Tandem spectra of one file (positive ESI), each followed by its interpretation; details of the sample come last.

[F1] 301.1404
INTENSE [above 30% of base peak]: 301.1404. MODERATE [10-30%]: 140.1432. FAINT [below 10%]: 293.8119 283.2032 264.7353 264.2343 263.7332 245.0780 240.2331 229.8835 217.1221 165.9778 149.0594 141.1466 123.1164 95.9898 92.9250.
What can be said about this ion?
Ion formula probably C16H22NaO4+. A better scan would help confirm this. RT = 14.2 min

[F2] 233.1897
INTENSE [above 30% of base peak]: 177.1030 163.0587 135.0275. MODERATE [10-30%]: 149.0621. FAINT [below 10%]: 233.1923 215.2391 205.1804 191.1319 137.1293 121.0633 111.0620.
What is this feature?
The ion is C16H25O+. A better scan would help confirm this. Much of the strong signal is not assigned to this ion. RT = 14.3 min

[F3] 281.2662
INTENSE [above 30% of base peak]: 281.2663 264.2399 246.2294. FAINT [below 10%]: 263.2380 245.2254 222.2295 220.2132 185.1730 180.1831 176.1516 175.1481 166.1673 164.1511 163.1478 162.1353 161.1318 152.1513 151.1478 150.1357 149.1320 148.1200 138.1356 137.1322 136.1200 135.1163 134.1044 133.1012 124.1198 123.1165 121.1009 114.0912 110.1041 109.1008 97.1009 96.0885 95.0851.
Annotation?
The ion is C18H34NO+. The selected precursor is its M+1 isotope peak. RT = 14.3 min

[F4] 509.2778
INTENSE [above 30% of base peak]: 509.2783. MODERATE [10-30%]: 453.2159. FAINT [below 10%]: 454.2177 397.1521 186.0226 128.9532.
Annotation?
Likely formula C29H43O4P ([M+Na]+, ion C29H43NaO4P+). Another ion of the same compound would help confirm this. Confidence 0.87. RT = 14.4 min.
Assigned peaks: 509.2783 = C29H43NaO4P+ precursor; 453.2159 = C25H35NaO4P+; 397.1521 = C21H27NaO4P+

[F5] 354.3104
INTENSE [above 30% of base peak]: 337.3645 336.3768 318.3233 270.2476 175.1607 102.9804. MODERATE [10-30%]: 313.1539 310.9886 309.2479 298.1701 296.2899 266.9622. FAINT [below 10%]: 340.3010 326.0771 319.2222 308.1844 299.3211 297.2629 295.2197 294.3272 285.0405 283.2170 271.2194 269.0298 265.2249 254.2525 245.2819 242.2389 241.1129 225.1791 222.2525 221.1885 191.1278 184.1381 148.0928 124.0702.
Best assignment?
Likely siloxane background ion. A better scan would help confirm this. Confidence 0.93. RT = 14.5 min

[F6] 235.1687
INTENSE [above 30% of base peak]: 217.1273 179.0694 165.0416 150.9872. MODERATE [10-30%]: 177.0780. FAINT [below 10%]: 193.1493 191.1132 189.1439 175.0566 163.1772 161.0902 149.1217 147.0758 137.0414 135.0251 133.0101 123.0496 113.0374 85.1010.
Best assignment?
The ion is C15H23O2+. A better scan would help confirm this. Much of the strong signal is not assigned to this ion. RT = 14.6 min

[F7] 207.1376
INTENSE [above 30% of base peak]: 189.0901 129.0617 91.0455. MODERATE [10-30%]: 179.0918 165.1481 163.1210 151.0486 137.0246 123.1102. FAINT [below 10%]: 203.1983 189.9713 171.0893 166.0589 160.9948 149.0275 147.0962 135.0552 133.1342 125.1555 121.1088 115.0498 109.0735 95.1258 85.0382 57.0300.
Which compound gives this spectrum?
The ion is C13H19O2+. A better scan would help confirm this. Much of the strong signal is not assigned to this ion. RT = 14.7 min

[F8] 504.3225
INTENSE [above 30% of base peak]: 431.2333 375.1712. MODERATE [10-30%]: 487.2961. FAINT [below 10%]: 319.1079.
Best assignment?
Ion formula probably C29H47NO4P+. Confidence 0.59. RT = 14.9 min.
Assigned peaks: 487.2961 = C29H44O4P+; 431.2333 = C25H36O4P+; 375.1712 = C21H28O4P+; 319.1079 = C17H20O4P+
Structure candidates for C29H43O4P [M+NH4]+, most likely first: CC(C)(C)c1cc2c(c(C(C)(C)C)c1)OP(=O)(O)Oc1c(cc(C(C)(C)C)cc1C(C)(C)C)C2 0.47; something else 0.53

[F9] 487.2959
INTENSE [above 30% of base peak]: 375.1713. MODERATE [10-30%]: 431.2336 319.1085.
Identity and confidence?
Tentatively CC(C)(C)c1cc2c(c(C(C)(C)C)c1)OP(=O)(O)Oc1c(cc(C(C)(C)C)cc1C(C)(C)C)C2 (C29H43O4P, [M+H]+). Class: Organic phosphoric acids and derivatives. Confidence 0.54. RT = 14.9 min.
Assigned peaks: 431.2336 = C25H36O4P+; 375.1713 = C21H28O4P+; 319.1085 = C17H20O4P+
Structure candidates for C29H43O4P [M+H]+, most likely first: CC(C)(C)c1cc2c(c(C(C)(C)C)c1)OP(=O)(O)Oc1c(cc(C(C)(C)C)cc1C(C)(C)C)C2 0.54; CC(C)(C)c1ccc2c(C(C)(C)C)c1Cc1c(C(C)(C)C)ccc(c1C(C)(C)C)OP(=O)(O)O2 0.04; COP1(=O)Oc2c(cc(C(C)(C)C)cc2C(C)(C)C)-c2cc(C(C)(C)C)cc(C(C)(C)C)c2O1 0.04; CC(C)(C)c1cc2c(c(C(C)(C)C)c1)Cc1c(cc(C(C)(C)C)cc1C(C)(C)C)OP(=O)(O)O2 0.04; something else 0.34

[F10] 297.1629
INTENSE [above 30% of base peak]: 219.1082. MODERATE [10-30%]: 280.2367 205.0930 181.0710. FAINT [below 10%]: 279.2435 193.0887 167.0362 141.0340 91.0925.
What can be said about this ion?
The ion is C23H21+. A better scan would help confirm this. Much of the strong signal is not assigned to this ion. RT = 14.9 min

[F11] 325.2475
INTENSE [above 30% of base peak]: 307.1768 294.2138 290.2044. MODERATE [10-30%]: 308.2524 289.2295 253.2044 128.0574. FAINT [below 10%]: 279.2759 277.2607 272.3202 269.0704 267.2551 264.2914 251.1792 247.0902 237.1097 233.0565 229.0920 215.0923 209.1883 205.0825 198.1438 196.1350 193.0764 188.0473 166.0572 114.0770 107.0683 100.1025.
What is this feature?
Ion formula probably C18H33N2O3+. A better scan would help confirm this. Much of the strong signal is not assigned to this ion. RT = 15.1 min

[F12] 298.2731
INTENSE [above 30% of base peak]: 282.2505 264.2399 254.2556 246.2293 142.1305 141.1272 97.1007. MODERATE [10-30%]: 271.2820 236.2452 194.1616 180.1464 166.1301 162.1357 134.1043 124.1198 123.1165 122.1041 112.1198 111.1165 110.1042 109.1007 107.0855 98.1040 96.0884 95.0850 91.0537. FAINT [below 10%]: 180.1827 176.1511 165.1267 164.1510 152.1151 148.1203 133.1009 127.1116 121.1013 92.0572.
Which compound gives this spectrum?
Ion formula probably C18H36NO2+. Much of the strong signal is not assigned to this ion. RT = 15.1 min

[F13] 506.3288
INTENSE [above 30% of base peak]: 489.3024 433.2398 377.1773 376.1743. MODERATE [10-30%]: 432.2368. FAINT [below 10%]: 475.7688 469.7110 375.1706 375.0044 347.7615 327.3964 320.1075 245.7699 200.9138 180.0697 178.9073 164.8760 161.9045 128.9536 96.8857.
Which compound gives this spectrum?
Mass differences fit NH3 to 489.3024. Formula candidates: C29H48NO4S+ (44% of fragment height). RT = 15.2 min

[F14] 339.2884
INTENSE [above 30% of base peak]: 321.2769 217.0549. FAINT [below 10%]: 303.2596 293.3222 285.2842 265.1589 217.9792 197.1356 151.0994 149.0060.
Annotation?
The ion is C21H39O3+. A better scan would help confirm this. Much of the strong signal is not assigned to this ion. RT = 15.3 min

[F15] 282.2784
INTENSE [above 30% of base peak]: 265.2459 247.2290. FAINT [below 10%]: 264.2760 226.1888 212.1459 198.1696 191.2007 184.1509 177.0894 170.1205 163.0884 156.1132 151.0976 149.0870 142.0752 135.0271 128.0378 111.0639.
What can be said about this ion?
Ion formula probably C18H36NO+. Much of the strong signal is not assigned to this ion. RT = 15.3 min

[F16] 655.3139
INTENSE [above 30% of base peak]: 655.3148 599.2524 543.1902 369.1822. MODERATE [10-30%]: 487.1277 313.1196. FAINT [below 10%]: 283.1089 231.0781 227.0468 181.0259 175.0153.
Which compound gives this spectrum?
Mass differences fit C4H8 to 599.2524. Formula candidates: C33H53O9P2+ (100% of fragment height). RT = 15.5 min

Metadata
Organism or sample type: Homo sapiens
Instrument: LTQ Orbitrap Velos
Treatment: MERS-CoV delta16 mutant infection
Time: 12 hours
Method: lipidomics, positive mode
Material: Calu-3 2B4 cells
Study: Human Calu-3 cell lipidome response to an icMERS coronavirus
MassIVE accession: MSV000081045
